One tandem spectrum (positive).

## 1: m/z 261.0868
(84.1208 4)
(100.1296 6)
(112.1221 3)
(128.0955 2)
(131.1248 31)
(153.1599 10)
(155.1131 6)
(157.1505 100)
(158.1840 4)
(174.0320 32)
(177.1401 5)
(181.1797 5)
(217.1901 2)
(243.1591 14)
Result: The ion is C8H18N2NaO4S+. A better scan would help confirm this. Much of the strong signal is not assigned to this ion. Retention time: 111 s.

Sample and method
Organism: Homo sapiens
Acquired on: LTQ Orbitrap Velos (Thermo Scientific)
Material: maternal plasma
Data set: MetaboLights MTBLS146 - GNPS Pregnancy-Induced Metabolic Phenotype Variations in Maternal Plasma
Tags: Homo sapiens
